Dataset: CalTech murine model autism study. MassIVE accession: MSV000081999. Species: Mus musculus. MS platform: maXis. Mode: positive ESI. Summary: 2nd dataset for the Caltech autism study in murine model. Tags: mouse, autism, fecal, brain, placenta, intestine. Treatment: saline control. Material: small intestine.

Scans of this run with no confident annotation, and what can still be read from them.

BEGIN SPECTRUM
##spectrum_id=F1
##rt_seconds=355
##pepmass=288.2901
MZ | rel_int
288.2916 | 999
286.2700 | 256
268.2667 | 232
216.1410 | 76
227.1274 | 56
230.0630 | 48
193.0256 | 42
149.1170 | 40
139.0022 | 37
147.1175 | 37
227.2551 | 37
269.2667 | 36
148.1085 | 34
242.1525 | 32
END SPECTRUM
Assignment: No formula scored well. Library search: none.

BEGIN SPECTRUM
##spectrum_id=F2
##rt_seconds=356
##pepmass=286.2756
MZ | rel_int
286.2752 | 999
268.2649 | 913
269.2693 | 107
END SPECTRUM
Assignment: The ion is C17H36NO2+. This scan alone may not settle the call.

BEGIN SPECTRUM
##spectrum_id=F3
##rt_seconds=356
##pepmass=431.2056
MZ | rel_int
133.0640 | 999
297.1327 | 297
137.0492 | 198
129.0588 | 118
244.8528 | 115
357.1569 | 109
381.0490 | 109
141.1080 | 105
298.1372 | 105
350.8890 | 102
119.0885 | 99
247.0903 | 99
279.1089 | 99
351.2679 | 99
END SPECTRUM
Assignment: Tentative composition C24H31O7+. This scan alone may not settle the call. Confidence 0.79.
Fragment ions: 133.0640: C9H9O+ | 297.1327: C15H21O6+

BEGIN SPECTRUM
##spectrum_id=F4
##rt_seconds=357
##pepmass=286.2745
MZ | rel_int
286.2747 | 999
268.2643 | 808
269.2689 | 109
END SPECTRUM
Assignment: C17H36NO2+; most likely C17H35NO2 as [M+H]+. No structure assigned. This scan alone may not settle the call. Confidence 0.77.
Fragment ions: 268.2643: C17H34NO+ (H2O lost) | 286.2747: precursor

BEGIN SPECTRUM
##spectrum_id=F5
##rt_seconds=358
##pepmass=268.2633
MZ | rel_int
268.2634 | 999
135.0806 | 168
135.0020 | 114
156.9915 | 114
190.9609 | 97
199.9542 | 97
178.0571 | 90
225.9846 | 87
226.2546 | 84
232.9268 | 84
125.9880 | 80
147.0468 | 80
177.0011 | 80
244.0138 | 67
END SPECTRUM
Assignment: Tentative composition C17H34NO+. This scan alone may not settle the call.

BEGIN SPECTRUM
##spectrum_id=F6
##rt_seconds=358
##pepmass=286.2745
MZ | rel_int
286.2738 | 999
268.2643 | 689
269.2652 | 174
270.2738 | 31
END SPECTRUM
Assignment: C17H36NO2+; most likely C17H35NO2 as [M+H]+. No structure assigned. This scan alone may not settle the call. Confidence 0.77.
Fragment ions: 268.2643: C17H34NO+ (H2O lost) | 286.2738: precursor

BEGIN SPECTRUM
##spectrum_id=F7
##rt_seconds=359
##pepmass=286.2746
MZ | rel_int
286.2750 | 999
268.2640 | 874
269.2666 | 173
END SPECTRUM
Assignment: C17H36NO2+; most likely C17H35NO2 as [M+H]+. No structure assigned. This scan alone may not settle the call. Confidence 0.77.
Fragment ions: 268.2640: C17H34NO+ (H2O lost) | 286.2750: precursor

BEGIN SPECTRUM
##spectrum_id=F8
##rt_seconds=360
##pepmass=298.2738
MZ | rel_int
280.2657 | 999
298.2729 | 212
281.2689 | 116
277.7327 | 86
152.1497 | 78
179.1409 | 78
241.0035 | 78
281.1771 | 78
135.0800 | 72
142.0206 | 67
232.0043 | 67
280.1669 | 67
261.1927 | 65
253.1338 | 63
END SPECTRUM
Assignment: Tentative composition C18H36NO2+.

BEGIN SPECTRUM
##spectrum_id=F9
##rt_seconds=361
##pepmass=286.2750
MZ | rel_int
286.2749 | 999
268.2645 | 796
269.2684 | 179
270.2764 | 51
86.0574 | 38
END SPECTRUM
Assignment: C17H36NO2+; most likely C17H35NO2 as [M+H]+. No structure assigned. This scan alone may not settle the call. Confidence 0.75.
Fragment ions: 268.2645: C17H34NO+ (H2O lost) | 286.2749: precursor

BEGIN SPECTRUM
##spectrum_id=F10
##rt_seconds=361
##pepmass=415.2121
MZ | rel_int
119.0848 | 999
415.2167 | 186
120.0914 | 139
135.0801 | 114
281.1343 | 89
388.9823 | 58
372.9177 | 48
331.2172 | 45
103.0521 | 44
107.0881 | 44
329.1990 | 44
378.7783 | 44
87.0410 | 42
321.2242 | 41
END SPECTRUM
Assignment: C24H31O6+; most likely C24H30O6 as [M+H]+. No structure assigned. Confidence 0.75.
Fragment ions: 119.0848: C9H11+ | 135.0801: C9H11O+

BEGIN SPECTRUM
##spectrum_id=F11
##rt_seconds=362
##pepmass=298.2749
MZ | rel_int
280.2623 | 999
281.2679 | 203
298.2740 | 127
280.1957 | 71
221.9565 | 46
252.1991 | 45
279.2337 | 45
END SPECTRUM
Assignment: C18H36NO2+; most likely C18H35NO2 as [M+H]+. No structure assigned. This scan alone may not settle the call. Confidence 0.83.
Fragment ions: 280.2623: C18H34NO+ (H2O lost) | 298.2740: precursor

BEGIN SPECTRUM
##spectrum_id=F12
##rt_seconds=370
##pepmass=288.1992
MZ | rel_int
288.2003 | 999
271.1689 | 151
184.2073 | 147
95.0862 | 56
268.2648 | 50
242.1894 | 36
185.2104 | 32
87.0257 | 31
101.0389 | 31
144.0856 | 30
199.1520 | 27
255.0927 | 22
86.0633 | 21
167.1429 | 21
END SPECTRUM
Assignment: Tentative composition C15H30NO2S+.

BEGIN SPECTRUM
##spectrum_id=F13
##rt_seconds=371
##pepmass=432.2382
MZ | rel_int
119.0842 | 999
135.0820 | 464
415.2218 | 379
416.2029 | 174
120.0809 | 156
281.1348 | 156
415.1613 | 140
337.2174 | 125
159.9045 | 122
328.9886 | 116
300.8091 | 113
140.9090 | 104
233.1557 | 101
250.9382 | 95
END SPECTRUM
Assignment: Tentative composition C24H34NO6+. Some main peaks are unassigned, so the spectrum may be mixed.

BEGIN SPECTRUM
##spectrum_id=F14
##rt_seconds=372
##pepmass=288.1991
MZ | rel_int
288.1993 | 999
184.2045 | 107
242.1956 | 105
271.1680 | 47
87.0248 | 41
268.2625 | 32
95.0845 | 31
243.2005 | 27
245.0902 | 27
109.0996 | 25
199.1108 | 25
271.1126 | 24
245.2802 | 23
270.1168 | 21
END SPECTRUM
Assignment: Tentative composition C15H30NO2S+.

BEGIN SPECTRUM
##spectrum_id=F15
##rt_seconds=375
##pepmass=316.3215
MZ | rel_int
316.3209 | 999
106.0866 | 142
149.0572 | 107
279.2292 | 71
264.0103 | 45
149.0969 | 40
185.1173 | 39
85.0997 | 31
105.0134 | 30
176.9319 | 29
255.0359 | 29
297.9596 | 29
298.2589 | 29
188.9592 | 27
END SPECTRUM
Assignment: Tentative composition C19H42NO2+.
